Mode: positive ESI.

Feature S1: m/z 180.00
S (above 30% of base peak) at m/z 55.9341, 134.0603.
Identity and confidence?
Likely inorganic or metal-containing ion. A better scan would help confirm this. Confidence 0.78. tR 46 s.

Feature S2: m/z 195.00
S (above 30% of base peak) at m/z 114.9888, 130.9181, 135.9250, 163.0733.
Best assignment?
Likely inorganic or metal-containing ion. A better scan would help confirm this. Confidence 0.78. tR 46 s.

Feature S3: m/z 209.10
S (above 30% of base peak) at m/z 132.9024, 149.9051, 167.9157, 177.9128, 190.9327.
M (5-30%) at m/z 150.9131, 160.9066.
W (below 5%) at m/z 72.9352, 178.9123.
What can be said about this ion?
Likely inorganic or metal-containing ion. Confidence 0.80. tR 46 s.

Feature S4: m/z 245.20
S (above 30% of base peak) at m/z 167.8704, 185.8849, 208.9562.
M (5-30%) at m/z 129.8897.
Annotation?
Likely inorganic or metal-containing ion. A better scan would help confirm this. Confidence 0.78. tR 46 s.

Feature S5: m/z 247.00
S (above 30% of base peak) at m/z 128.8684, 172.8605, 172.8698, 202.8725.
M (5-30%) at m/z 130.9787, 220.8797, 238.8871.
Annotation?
Likely inorganic or metal-containing ion. A better scan would help confirm this. Confidence 0.78. tR 46 s.

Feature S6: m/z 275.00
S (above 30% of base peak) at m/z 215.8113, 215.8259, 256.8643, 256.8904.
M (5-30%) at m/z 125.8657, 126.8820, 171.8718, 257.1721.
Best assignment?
Likely inorganic or metal-containing ion. A better scan would help confirm this. Confidence 0.78. tR 47 s.

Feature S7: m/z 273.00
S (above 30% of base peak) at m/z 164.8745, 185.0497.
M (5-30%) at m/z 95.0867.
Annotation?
Likely inorganic or metal-containing ion. A better scan would help confirm this. Confidence 0.78. tR 47 s.

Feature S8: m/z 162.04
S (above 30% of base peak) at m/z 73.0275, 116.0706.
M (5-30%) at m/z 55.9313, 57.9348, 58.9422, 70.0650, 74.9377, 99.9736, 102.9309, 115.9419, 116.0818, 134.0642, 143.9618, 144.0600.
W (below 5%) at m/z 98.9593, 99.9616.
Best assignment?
No confident match or formula. tR 47 s.

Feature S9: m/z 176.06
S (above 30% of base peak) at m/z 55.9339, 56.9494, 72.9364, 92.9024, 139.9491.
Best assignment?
Likely inorganic or metal-containing ion. A better scan would help confirm this. Confidence 0.78. tR 47 s.

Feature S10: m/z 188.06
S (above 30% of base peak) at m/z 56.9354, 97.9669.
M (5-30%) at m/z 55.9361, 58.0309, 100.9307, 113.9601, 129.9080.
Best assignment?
Likely inorganic or metal-containing ion. A better scan would help confirm this. Confidence 0.78. tR 47 s.

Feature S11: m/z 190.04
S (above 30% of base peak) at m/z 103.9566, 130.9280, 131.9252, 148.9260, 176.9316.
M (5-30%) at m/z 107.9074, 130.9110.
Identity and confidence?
Likely inorganic or metal-containing ion. A better scan would help confirm this. Confidence 0.78. tR 47 s.

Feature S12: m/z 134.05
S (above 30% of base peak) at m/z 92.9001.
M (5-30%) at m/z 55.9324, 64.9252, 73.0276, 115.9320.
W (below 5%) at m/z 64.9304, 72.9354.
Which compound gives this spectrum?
Likely inorganic or metal-containing ion. Confidence 0.80. tR 47 s.

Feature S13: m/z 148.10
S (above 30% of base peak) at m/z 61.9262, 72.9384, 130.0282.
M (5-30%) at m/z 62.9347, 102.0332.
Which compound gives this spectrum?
Likely inorganic or metal-containing ion. A better scan would help confirm this. Confidence 0.78. tR 47 s.

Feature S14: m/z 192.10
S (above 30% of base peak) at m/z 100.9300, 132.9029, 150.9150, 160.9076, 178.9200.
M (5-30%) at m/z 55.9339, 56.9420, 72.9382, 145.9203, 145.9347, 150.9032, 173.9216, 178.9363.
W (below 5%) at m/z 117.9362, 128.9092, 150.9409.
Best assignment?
Likely inorganic or metal-containing ion. Confidence 0.80. The spectrum may be mixed. tR 48 s.

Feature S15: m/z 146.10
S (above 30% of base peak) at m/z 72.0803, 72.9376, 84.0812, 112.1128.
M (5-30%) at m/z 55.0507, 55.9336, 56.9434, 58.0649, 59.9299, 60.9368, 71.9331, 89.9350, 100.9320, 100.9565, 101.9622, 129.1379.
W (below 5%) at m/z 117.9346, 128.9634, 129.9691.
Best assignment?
Likely inorganic or metal-containing ion. A better scan would help confirm this. Confidence 0.78. The spectrum may be mixed. tR 48 s.

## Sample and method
Species: Mus musculus
Mass spectrometer: ABI Sciex 5600 TripleTOF
Material: serum
Genotype: wild type
Treatment: none (chow diet)
Title: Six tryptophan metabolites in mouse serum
